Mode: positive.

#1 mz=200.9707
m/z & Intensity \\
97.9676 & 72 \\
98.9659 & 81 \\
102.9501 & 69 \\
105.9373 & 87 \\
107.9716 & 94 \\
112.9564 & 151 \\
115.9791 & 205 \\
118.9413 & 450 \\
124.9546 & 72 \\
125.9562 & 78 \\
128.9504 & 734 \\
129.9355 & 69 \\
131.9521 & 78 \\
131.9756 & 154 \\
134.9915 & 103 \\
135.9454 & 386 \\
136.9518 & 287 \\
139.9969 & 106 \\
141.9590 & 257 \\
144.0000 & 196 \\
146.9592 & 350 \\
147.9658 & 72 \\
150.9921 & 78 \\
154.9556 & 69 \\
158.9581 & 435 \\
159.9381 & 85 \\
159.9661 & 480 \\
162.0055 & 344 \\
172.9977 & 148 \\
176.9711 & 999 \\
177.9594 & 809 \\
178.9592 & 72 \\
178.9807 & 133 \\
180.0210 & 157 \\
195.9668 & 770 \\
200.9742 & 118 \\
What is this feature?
Likely inorganic or metal-containing ion. Observed at 890 s.

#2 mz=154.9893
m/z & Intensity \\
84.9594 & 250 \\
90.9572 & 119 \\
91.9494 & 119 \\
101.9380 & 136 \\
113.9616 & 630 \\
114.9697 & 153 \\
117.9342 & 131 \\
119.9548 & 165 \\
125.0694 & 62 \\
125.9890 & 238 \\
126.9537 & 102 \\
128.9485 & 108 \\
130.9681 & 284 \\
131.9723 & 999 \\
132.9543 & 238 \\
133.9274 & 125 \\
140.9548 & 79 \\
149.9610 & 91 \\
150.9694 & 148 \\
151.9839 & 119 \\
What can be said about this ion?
Likely inorganic or metal-containing ion. A better scan would help confirm this. Observed at 891 s.

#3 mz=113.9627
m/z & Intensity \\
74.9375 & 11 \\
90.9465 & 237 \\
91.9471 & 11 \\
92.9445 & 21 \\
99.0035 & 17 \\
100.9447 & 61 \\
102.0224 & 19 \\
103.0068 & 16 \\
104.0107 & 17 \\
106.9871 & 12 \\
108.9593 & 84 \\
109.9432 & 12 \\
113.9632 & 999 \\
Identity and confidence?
Probably not a sample metabolite as such: iron adduct ion, FeC2H4NO+. A better scan would help confirm this. Observed at 894 s.

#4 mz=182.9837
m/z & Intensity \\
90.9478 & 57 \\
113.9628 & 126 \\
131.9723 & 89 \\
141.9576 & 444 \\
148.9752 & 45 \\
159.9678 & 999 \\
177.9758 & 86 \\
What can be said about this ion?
Likely inorganic or metal-containing ion. Observed at 894 s.

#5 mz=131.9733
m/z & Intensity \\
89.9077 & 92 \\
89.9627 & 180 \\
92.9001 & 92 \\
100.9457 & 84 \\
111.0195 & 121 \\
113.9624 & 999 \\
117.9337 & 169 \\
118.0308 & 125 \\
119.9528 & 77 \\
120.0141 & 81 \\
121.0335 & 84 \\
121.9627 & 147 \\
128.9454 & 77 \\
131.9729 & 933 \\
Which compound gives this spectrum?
Probably not a sample metabolite as such: iron adduct ion, FeC2H6NO2+. A better scan would help confirm this. Observed at 895 s.

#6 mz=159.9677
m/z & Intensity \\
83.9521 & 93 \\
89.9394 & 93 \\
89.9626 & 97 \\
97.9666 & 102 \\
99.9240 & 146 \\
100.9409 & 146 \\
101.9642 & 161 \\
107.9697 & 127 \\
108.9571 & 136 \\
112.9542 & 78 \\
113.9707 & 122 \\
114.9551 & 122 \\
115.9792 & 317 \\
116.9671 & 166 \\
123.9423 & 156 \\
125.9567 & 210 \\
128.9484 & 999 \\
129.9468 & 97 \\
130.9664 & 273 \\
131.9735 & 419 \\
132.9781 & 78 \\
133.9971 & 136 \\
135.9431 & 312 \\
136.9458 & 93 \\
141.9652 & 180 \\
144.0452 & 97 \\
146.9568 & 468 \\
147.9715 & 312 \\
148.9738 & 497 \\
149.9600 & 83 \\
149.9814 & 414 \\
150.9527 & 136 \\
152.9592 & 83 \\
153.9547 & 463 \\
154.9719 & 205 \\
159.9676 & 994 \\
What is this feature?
Likely inorganic or metal-containing ion. A better scan would help confirm this. Observed at 895 s.

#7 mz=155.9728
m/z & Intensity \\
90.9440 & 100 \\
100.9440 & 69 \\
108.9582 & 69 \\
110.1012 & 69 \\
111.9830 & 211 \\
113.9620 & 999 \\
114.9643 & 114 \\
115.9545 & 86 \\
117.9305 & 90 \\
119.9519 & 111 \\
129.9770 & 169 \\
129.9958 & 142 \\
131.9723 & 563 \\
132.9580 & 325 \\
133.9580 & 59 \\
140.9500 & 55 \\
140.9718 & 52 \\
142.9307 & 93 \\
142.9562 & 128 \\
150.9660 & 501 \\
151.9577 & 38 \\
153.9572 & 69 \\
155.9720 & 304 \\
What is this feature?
Likely inorganic or metal-containing ion. Observed at 895 s.

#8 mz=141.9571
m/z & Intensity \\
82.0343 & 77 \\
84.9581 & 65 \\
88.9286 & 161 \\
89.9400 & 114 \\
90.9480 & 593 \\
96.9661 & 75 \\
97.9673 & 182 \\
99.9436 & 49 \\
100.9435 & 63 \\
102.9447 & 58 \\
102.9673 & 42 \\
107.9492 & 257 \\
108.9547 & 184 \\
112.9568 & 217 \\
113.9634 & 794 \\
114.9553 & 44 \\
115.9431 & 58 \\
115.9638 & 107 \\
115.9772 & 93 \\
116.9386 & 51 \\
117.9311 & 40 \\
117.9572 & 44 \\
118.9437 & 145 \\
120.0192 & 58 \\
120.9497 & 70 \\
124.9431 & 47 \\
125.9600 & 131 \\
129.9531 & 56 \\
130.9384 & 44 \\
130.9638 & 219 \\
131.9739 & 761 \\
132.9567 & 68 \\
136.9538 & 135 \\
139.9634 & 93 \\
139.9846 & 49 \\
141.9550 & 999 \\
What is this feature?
Likely inorganic or metal-containing ion. Observed at 896 s.

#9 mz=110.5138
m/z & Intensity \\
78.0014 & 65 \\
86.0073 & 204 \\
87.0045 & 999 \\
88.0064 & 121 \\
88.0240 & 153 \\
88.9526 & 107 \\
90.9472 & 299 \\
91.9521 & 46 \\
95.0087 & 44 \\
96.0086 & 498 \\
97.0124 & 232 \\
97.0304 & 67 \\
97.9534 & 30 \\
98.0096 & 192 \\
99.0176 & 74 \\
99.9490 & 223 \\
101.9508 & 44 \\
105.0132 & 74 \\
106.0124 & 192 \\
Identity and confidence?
Formula: undetermined. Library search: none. Observed at 898 s.

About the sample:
Sample origin: Citrus sinensis
MS platform: maXis 4G
Extract: ethanol (100%)
Material: leaf
Title: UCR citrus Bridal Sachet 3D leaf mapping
Tags: citrus, orange, HLB, greening, leaf
